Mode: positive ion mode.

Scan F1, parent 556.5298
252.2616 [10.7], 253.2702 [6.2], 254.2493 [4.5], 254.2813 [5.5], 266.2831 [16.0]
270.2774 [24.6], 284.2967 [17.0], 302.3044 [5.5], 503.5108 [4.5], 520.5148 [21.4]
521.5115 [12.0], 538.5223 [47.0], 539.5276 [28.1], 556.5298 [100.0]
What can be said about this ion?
The ion is C34H70NO4+. A better scan would help confirm this. Observed at 562 s.

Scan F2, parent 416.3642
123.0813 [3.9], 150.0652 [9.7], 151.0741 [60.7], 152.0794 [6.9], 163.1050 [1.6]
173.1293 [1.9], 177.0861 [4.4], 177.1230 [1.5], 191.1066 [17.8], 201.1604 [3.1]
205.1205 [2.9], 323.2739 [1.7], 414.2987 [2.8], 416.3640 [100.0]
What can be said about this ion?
Tentative formulas, best first: C24H51NO2P+, score 0.09; C26H46N3O+, score 0.09. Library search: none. Observed at 565 s.

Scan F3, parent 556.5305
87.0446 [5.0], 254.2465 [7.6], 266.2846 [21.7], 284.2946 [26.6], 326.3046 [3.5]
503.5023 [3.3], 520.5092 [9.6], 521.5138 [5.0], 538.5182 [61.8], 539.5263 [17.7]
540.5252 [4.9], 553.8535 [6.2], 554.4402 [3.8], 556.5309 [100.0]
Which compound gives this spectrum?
Likely the lipid Cer 34:0;O3 (C34H69NO4, [M+H]+). (p = 0.84). Observed at 566 s.
Peaks:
  556.5309 C34H70NO4+ (precursor)
  538.5182 C34H68NO3+ loss of H2O
  520.5092 C34H66NO2+ loss of 2 H2O
  326.3046 C20H40NO2+
  284.2946 C18H38NO+
  266.2846 C18H36N+
  254.2465 C16H32NO+
  87.0446 C4H7O2+

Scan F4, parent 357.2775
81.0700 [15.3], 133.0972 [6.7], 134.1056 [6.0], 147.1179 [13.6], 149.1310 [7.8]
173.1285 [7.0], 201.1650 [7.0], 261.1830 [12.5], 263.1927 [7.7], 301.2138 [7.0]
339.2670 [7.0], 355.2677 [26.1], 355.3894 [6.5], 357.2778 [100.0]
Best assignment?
Ion formula probably C24H37O2+. A better scan would help confirm this. Observed at 569 s.

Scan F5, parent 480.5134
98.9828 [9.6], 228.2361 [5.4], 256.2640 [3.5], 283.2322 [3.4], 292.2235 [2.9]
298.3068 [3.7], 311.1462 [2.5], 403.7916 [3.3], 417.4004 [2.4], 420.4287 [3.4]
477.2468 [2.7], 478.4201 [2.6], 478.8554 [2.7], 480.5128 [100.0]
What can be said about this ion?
Ion formula probably C32H66NO+. A better scan would help confirm this. Observed at 569 s.

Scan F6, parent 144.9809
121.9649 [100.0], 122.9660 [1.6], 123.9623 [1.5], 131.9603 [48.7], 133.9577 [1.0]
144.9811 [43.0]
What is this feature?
Reads as inorganic or metal-containing ion. (p = 0.80). Observed at 570 s.

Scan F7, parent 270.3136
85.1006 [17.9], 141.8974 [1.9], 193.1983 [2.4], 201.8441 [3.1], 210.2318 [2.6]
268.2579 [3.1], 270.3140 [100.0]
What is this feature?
Ion formula probably C18H40N+. (p = 0.71). Observed at 570 s.
Peaks:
  270.3140 C18H40N+ (precursor)
  85.1006 C6H13+ loss of C12H27N

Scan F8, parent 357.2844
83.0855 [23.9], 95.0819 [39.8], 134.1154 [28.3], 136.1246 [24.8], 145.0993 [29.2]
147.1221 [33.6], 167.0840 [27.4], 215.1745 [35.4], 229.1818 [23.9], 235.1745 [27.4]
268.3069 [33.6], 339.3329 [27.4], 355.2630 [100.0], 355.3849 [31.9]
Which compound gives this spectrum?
Low-mass fragments fit 147.1221 C5H15N4O+, 83.0855 C6H11+. Formula: undetermined. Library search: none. Observed at 570 s.

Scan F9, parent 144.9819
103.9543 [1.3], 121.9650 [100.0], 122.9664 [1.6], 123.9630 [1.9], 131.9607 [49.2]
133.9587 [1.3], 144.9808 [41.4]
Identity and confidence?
Reads as inorganic or metal-containing ion. (p = 0.80). Observed at 570 s.

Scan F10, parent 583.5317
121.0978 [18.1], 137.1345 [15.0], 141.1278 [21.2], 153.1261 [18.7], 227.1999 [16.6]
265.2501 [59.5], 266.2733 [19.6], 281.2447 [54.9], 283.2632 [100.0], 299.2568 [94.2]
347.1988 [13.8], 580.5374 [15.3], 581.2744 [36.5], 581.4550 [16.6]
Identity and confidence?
Ion formula probably C36H71O5+. (p = 0.53). Observed at 571 s.
Candidates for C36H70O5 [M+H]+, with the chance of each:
  7% 12-(12-hydroxyoctadecanoyloxy)octadecanoic acid, CCCCCCC(O)CCCCCCCCCCC(=O)OC(CCCCCC)CCCCCCCCCCC(=O)O
  4% 12-hydroxy-2-octadecanoyloxyoctadecanoic acid, CCCCCCCCCCCCCCCCCC(=O)OC(CCCCCCCCCC(O)CCCCCC)C(=O)O
  89% none of these
Peaks:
  299.2568 C18H35O3+
  283.2632 C18H35O2+
  281.2447 C18H33O2+
  265.2501 C18H33O+
  227.1999 C14H27O2+
  153.1261 C10H17O+
  141.1278 C9H17O+

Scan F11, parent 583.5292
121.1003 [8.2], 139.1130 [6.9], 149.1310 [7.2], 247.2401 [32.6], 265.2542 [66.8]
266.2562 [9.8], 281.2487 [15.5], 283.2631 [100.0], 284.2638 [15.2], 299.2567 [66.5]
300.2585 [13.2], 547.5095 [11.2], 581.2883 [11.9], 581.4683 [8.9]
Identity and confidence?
Likely formula C36H70O5 ([M+H]+, ion C36H71O5+). A better scan would help confirm this. (p = 0.89). Observed at 572 s.
Candidates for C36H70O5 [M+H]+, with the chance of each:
  27% 12-(7-hydroxyoctadecanoyloxy)octadecanoic acid, CCCCCCCCCCCC(O)CCCCCC(=O)OC(CCCCCC)CCCCCCCCCCC(=O)O
  19% 12-(12-hydroxyoctadecanoyloxy)octadecanoic acid, CCCCCCC(O)CCCCCCCCCCC(=O)OC(CCCCCC)CCCCCCCCCCC(=O)O
  54% none of these
Peaks:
  547.5095 C36H67O3+ loss of 2 H2O
  299.2567 C18H35O3+
  283.2631 C18H35O2+
  247.2401 C18H31+
  149.1310 C11H17+
  121.1003 C9H13+

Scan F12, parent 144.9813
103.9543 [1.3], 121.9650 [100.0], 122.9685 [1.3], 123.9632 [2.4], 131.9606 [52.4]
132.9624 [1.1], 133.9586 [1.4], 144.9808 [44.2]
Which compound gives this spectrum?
Reads as inorganic or metal-containing ion. (p = 0.80). Observed at 572 s.

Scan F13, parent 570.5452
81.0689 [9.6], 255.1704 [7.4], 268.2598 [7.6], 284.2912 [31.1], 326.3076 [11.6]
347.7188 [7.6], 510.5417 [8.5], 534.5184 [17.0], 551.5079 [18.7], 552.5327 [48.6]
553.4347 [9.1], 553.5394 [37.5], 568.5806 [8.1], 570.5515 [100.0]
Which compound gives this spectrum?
Losses from the precursor: H2O to 552.5327, 2 H2O to 534.5184. Tentative formulas, best first: C35H72NO4+, score 0.94. If right, neutral C35H71NO4, [M+H]+. If C35H72NO4+: assigned ions: 552.5327 C35H70NO3+, 534.5184 C35H68NO2+, 284.2912 C18H38NO+, 268.2598 C17H34NO+, 81.0689 C6H9+. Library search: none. Observed at 574 s.

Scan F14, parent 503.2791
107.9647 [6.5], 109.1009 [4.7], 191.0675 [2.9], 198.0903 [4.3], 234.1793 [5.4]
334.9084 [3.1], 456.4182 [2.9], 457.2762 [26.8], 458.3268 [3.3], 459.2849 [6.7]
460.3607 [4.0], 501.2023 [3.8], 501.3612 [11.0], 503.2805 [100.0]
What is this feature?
Losses from the precursor: CO2 to 459.2849. Low-mass fragments fit 109.1009 C8H13+. Formula: undetermined. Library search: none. Observed at 575 s.

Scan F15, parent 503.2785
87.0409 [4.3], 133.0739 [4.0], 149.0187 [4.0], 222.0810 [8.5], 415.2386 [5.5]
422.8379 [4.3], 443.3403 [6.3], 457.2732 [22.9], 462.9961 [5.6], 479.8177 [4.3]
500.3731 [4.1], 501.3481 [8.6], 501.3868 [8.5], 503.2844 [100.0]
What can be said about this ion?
Losses from the precursor: CH2O2 to 457.2732. Formula: undetermined. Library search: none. Observed at 578 s.

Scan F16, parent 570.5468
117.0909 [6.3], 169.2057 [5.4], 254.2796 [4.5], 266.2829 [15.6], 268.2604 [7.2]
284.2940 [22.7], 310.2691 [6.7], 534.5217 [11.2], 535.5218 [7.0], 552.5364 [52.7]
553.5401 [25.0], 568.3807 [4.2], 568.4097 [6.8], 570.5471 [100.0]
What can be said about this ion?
Likely the lipid Cer 35:0;O3 (C35H71NO4, [M+H]+). (p = 0.74). Observed at 578 s.
Peaks:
  570.5471 C35H72NO4+ (precursor)
  552.5364 C35H70NO3+ loss of H2O
  534.5217 C35H68NO2+ loss of 2 H2O
  284.2940 C18H38NO+
  268.2604 C17H34NO+
  266.2829 C18H36N+
  117.0909 C6H13O2+

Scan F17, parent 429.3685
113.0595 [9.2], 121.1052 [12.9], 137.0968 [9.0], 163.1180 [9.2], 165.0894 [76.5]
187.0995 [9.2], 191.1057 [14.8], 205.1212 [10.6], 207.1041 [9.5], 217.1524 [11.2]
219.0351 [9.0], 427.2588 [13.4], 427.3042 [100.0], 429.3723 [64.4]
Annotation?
The ion is C29H49O2+. A better scan would help confirm this. Observed at 579 s.

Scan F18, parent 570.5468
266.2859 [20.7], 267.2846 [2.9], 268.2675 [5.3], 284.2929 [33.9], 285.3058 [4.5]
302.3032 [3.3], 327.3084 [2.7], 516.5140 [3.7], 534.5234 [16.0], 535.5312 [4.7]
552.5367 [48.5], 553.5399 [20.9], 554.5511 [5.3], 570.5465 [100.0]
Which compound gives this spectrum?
Tentatively the lipid Cer 35:0;O3 (C35H71NO4, [M+H]+). (p = 0.50). Observed at 580 s.
Peaks:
  570.5465 C35H72NO4+ (precursor)
  552.5367 C35H70NO3+ loss of H2O
  534.5234 C35H68NO2+ loss of 2 H2O
  516.5140 C35H66NO+ loss of 3 H2O
  302.3032 C18H40NO2+
  284.2929 C18H38NO+

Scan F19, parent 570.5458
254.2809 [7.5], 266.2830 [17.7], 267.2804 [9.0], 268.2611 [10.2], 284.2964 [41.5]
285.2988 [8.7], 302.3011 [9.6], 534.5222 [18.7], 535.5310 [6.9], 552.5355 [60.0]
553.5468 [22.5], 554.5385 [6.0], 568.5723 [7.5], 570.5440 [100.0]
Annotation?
Likely formula C35H71NO4 ([M+H]+, ion C35H72NO4+). (p = 0.92). Observed at 581 s.
Peaks:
  570.5440 C35H72NO4+ (precursor)
  552.5355 C35H70NO3+ loss of H2O
  534.5222 C35H68NO2+ loss of 2 H2O
  302.3011 C18H40NO2+
  268.2611 C17H34NO+
  266.2830 C18H36N+
  254.2809 C17H36N+

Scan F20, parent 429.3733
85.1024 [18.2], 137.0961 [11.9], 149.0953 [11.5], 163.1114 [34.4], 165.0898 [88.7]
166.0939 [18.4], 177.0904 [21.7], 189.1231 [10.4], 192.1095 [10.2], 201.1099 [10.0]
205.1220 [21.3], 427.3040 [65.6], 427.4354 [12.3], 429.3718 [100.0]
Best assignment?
The ion is C29H49O2+. A better scan would help confirm this. (p = 0.97). Observed at 581 s.
Peaks:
  429.3718 C29H49O2+ (precursor)
  205.1220 C13H17O2+
  177.0904 C11H13O2+
  165.0898 C10H13O2+
  163.1114 C11H15O+
  149.0953 C10H13O+
  137.0961 C9H13O+

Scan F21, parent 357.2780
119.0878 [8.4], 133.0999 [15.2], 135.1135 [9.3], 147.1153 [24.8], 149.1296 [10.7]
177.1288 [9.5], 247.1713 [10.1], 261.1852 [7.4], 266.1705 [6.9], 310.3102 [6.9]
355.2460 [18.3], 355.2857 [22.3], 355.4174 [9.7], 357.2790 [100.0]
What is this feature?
Ion formula probably C24H37O2+. Observed at 581 s.

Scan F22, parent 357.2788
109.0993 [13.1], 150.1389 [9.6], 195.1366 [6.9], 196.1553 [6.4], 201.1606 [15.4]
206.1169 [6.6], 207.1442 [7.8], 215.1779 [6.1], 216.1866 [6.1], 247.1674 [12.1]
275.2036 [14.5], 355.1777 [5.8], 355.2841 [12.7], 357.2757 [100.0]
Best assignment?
Ion formula probably C24H37O2+. Observed at 582 s.

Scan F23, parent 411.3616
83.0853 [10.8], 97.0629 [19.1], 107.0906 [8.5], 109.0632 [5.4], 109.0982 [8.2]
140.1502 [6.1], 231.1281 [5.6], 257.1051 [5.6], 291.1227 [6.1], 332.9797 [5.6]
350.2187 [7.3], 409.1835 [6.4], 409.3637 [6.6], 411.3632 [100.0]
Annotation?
Ion formula probably C29H47O+. A better scan would help confirm this. Observed at 582 s.

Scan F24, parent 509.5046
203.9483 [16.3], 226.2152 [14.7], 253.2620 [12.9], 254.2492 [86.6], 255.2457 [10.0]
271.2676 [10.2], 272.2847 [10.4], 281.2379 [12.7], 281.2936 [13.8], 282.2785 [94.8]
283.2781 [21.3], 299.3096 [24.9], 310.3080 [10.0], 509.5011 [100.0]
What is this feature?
Ion formula probably C32H65N2O2+. A better scan would help confirm this. Observed at 582 s.

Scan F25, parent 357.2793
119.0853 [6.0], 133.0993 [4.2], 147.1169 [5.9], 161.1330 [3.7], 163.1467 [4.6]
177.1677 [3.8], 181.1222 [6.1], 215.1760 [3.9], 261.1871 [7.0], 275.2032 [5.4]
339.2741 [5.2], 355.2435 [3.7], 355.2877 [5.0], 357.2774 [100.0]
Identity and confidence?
Ion formula probably C24H37O2+. Observed at 582 s.

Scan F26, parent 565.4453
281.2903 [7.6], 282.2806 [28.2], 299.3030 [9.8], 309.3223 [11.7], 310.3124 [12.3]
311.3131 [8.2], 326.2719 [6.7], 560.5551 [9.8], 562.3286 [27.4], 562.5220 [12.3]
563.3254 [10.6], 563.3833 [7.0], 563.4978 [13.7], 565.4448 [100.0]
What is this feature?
Ion formula probably C32H62NaO6+. This ion alone may not settle the call. Observed at 583 s.

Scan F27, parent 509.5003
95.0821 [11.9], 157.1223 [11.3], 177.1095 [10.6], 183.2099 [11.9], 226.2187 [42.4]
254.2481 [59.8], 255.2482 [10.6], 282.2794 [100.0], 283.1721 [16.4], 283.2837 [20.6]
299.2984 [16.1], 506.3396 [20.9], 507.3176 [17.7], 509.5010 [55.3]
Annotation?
Ion formula probably C32H65N2O2+. A better scan would help confirm this. (p = 0.78). Observed at 584 s.
Candidates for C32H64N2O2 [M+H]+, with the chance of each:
  11% N-[2-(tetradecanoylamino)ethyl]hexadecanamide, CCCCCCCCCCCCCCCC(=O)NCCNC(=O)CCCCCCCCCCCCC
  3% N-[4-(tetradecanoylamino)butyl]tetradecanamide, CCCCCCCCCCCCCC(=O)NCCCCNC(=O)CCCCCCCCCCCCC
  86% none of these
Peaks:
  509.5010 C32H65N2O2+ (precursor)
  282.2794 C18H36NO+
  254.2481 C16H32NO+
  183.2099 C13H27+
  157.1223 C9H17O2+

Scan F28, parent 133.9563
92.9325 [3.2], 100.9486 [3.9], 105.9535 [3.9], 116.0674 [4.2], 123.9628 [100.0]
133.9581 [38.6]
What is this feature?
Reads as inorganic or metal-containing ion. A better scan would help confirm this. (p = 0.76). Observed at 590 s.

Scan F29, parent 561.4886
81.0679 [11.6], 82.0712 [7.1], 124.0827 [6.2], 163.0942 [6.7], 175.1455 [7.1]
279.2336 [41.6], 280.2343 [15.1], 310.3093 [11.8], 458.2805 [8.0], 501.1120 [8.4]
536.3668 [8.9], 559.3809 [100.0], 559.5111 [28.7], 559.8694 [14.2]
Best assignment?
Ion formula probably C36H65O4+. A better scan would help confirm this. Observed at 590 s.

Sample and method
Species: Homo sapiens
Mass spectrometer: maXis
Study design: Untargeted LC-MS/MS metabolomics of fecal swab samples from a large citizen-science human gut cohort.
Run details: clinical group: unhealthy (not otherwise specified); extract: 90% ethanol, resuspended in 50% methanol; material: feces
Study: AmericanGut3K dataset
